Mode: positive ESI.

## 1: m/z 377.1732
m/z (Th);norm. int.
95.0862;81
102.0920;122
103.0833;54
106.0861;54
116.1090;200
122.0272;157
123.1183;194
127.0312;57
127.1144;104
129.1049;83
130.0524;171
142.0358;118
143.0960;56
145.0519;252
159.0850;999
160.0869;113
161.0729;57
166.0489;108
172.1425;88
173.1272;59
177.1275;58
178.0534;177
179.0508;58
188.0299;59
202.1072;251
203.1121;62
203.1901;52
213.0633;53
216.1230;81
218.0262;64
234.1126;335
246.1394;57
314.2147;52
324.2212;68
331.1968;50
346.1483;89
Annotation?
C16H29N2O6S+; most likely C16H28N2O6S as [M+H]+. No structure assigned. This scan alone may not settle the call. (p = 0.90). Elutes at 3.5 min.
Candidates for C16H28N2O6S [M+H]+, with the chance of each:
- CCCCCC(=O)CCSCC(NC(=O)CCC(N)C(=O)O)C(=O)O (in silico) 0.17
- none of these 0.83
Peak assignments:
- m/z 95.0862 C7H11+
- m/z 102.0920 C5H12NO+
- m/z 106.0861 C4H12NO2+
- m/z 122.0272 C3H8NO2S+
- m/z 123.1183 C9H15+
- m/z 130.0524 C8H6N2+•
- m/z 142.0358 C2H8NO6+
- m/z 145.0519 C9H7NO+•
- m/z 159.0850 C8H15OS+
- m/z 177.1275 C12H17O+
- m/z 178.0534 C6H12NO3S+
- m/z 179.0508 C13H7O+
- m/z 202.1072 C9H16NO4+
- m/z 216.1230 C10H18NO4+
- m/z 234.1126 C13H16NO3+

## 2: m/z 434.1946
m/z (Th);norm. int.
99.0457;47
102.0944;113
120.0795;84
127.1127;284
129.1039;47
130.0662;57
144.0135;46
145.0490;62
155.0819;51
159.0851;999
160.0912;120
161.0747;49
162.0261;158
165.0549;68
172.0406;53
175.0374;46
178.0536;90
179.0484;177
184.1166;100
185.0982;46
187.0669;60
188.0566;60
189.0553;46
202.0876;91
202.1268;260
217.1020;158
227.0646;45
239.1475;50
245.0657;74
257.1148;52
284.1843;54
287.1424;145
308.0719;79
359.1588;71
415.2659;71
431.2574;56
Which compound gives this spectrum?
C18H32N3O7S+; most likely C18H31N3O7S as [M+H]+. No structure assigned. This scan alone may not settle the call. (p = 0.90). Elutes at 3.4 min.
Candidates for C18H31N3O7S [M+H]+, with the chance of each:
- CCCCCC(=O)CCSCC(NC(=O)CCC(N)C(=O)O)C(=O)NCC(=O)O (in silico) 0.16
- none of these 0.84
Peak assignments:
- m/z 127.1127 C8H15O+
- m/z 130.0662 C9H8N+
- m/z 144.0135 CH6NO7+
- m/z 155.0819 C7H11N2O2+
- m/z 159.0851 C8H15OS+
- m/z 161.0747 C6H13N2OS+
- m/z 162.0261 C8H6N2S+•
- m/z 165.0549 C9H9O3+
- m/z 172.0406 C10H6NO2+
- m/z 178.0536 C6H12NO3S+
- m/z 184.1166 C10H18NS+
- m/z 188.0566 C7H10NO5+
- m/z 189.0553 C11H9O3+
- m/z 202.0876 C12H12NO2+
- m/z 202.1268 C10H20NOS+
- m/z 227.0646 C13H11N2S+
- m/z 239.1475 C14H23OS+
- m/z 245.0657 C10H13O7+
- m/z 257.1148 C11H17N2O5+
- m/z 284.1843 C10H26N3O6+
- m/z 287.1424 C13H23N2O3S+

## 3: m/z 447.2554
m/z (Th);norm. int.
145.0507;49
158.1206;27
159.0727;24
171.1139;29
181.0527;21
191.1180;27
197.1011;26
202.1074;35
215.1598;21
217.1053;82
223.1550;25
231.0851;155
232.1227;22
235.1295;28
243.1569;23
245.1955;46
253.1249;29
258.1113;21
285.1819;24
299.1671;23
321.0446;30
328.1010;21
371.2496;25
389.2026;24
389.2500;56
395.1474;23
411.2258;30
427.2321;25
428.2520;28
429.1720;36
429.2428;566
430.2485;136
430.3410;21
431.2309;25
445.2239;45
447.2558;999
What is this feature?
Ion formula probably C20H40NaO9+. This scan alone may not settle the call. Elutes at 3.5 min.

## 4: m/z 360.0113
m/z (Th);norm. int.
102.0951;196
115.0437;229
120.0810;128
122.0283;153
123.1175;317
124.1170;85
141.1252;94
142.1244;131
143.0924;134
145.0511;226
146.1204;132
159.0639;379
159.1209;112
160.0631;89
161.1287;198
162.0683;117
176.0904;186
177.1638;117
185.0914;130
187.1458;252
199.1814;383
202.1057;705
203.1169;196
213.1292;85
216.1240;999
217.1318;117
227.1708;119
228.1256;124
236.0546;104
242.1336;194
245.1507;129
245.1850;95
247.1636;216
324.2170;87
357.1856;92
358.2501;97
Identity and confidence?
By mass alone: 143.0924 C5H11N4O+, 123.1175 C9H15+, 120.0810 C8H10N+. No confident formula. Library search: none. Elutes at 3.4 min.

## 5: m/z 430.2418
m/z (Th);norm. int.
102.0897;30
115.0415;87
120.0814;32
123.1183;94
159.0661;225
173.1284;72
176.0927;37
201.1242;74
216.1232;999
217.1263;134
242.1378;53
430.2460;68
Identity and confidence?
[M+H]+ of C21H35NO8, probably COC(=O)CCC(=O)OCCN1C(C)(C)CC(OC(=O)CCC(=O)OC)CC1(C)C. Likely class: Carboxylic acids and derivatives. (p = 0.77). Elutes at 3.2 min.
Candidates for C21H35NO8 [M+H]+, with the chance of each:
- COC(=O)CCC(=O)OCCN1C(C)(C)CC(OC(=O)CCC(=O)OC)CC1(C)C 0.77
- none of these 0.23
Peak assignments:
- m/z 123.1183 C9H15+
- m/z 159.0661 C7H11O4+ (*CCOC(=O)CCC(=O)OC)
- m/z 216.1232 C10H18NO4+
- m/z 430.2460 precursor

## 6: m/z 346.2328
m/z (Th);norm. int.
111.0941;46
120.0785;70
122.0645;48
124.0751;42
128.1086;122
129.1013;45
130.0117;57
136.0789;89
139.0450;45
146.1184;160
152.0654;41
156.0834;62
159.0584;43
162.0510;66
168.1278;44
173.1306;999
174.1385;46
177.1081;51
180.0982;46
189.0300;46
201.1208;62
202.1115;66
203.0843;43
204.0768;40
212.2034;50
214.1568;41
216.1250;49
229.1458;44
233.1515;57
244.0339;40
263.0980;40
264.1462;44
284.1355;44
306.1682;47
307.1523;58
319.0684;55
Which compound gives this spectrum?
Ion formula probably C16H32N3O5+. This spectrum alone may not be enough to confirm it. Some main peaks are unassigned, so the spectrum may be mixed. Elutes at 3.4 min.

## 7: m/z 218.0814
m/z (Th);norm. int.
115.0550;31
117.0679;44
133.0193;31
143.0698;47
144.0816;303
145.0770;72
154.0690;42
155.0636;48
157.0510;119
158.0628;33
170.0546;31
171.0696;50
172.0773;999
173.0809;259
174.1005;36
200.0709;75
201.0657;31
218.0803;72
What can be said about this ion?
Ion formula probably C12H12NO3+. This spectrum alone may not be enough to confirm it. (p = 0.58). Elutes at 3.3 min.
Peak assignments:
- m/z 144.0816 C10H10N+ loss of C2H2O3
- m/z 172.0773 C11H10NO+ loss of CH2O2
- m/z 200.0709 C12H10NO2+ loss of H2O
- m/z 218.0803 precursor

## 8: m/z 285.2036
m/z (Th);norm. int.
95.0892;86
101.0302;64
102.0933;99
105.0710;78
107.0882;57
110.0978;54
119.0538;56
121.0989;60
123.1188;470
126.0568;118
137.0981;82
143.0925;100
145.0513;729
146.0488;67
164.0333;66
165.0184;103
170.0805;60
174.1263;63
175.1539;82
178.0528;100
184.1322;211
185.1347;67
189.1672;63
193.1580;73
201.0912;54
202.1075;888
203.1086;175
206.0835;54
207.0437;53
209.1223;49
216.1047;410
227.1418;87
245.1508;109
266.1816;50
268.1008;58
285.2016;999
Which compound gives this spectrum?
By mass alone: 143.0925 C5H11N4O+. No confident formula. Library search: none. Elutes at 3.5 min.

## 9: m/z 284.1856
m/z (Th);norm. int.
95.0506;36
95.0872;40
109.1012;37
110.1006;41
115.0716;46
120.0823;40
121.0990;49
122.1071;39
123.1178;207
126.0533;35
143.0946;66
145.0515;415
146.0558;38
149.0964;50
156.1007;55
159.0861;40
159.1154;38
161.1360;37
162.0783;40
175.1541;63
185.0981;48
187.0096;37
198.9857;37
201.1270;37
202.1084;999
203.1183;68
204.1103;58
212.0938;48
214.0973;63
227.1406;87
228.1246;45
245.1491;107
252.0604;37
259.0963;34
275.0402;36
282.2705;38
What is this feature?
Ion formula probably C15H26NO4+. (p = 0.84). Elutes at 3.4 min.
Peak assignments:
- m/z 123.1178 C9H15+
- m/z 149.0964 C10H13O+
- m/z 202.1084 C9H16NO4+ loss of C6H10
- m/z 212.0938 C10H14NO4+ loss of C5H12
- m/z 228.1246 C11H18NO4+ loss of C4H8

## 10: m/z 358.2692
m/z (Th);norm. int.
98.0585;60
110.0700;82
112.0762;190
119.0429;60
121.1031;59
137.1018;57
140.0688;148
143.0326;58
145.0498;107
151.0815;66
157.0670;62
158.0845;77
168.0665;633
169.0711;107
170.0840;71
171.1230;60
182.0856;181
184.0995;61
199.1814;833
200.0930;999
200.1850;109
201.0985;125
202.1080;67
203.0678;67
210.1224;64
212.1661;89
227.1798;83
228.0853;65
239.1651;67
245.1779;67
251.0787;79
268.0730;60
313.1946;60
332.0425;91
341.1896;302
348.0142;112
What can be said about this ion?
C18H36N3O4+; most likely C18H35N3O4 as [M+H]+. No structure assigned. This scan alone may not settle the call. (p = 0.76). Elutes at 3.2 min.
Candidates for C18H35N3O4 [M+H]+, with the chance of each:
- Leu-leu-leu, CC(C)CC(N)C(=O)NC(CC(C)C)C(=O)NC(CC(C)C)C(=O)O 0.24
- Ile-Ile-Ile, CCC(C)C(N)C(=O)NC(C(=O)NC(C(=O)O)C(C)CC)C(C)CC 0.13
- Leu-Ile-Ile, CCC(C)C(NC(=O)C(NC(=O)C(N)CC(C)C)C(C)CC)C(=O)O 0.04
- Leu-Leu-Ile, CCC(C)C(NC(=O)C(CC(C)C)NC(=O)C(N)CC(C)C)C(=O)O 0.04
- none of these 0.55
Peak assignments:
- m/z 112.0762 C6H10NO+
- m/z 145.0498 C6H9O4+
- m/z 168.0665 C8H10NO3+
- m/z 199.1814 C11H23N2O+
- m/z 200.0930 C9H14NO4+
- m/z 202.1080 C9H16NO4+
- m/z 212.1661 C12H22NO2+
- m/z 227.1798 C17H23+
- m/z 239.1651 C14H23O3+

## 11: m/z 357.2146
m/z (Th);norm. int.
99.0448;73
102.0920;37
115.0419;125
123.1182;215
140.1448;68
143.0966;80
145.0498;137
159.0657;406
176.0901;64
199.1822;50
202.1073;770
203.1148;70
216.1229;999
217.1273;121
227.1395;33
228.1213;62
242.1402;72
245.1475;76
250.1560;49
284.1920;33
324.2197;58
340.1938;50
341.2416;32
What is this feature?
Probably not a sample metabolite as such: magnesium adduct ion, MgC17H34N2O2Cl+. (p = 0.51). Elutes at 3.4 min.

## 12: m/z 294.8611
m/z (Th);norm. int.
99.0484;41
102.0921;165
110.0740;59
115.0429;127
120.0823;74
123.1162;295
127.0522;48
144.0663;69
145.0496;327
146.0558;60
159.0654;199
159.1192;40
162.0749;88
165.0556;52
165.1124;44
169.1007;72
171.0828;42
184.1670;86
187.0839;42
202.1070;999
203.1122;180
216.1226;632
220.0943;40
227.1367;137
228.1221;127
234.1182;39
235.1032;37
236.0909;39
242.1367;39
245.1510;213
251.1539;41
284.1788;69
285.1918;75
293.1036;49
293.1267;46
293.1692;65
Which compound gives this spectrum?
No confident formula. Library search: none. Elutes at 3.3 min.

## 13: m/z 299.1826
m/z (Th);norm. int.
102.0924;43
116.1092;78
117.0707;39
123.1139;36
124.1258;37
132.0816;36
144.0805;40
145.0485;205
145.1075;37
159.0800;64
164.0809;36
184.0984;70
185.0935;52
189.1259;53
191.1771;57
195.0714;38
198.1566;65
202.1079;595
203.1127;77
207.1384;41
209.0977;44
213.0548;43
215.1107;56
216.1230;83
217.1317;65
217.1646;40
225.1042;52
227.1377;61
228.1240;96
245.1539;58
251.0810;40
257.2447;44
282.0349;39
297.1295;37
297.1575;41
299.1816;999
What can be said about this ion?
By mass alone: 117.0707 C9H9+, 102.0924 C5H12NO+. No confident formula. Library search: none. Elutes at 3.5 min.

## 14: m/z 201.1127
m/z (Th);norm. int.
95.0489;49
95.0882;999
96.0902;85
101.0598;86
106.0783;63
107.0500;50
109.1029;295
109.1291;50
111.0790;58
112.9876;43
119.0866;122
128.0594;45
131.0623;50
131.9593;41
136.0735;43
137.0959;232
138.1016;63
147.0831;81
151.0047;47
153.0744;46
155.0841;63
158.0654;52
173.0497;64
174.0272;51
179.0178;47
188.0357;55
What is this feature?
Ion formula probably C10H17O4+. This scan alone may not settle the call. Some main peaks are unassigned, so the spectrum may be mixed. Elutes at 3.6 min.

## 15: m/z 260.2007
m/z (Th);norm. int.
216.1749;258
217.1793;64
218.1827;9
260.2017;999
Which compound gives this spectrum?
Ion formula probably C17H26NO+. (p = 0.54). Elutes at 3.6 min.
Peak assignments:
- m/z 216.1749 C15H22N+ loss of C2H4O
- m/z 260.2017 precursor

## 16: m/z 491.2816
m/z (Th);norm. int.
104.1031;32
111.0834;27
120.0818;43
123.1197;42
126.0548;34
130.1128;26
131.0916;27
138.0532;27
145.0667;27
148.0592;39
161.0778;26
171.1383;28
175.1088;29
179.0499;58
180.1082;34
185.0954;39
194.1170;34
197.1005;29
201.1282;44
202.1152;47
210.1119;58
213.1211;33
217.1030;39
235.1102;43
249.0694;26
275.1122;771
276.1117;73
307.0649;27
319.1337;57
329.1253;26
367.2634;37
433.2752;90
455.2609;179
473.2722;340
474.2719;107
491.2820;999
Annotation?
Neutral losses: H2O to 473.2722, 2 H2O to 455.2609. By mass alone: 120.0818 C8H10N+. No confident formula. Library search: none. Elutes at 3.4 min.

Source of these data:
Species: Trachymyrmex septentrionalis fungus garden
MS platform: maXis
Sample metadata: method: C18 reversed phase, ESI positive, maXis Q-TOF; material: fungus garden; extract: dichloromethane:methanol 2:1
Study: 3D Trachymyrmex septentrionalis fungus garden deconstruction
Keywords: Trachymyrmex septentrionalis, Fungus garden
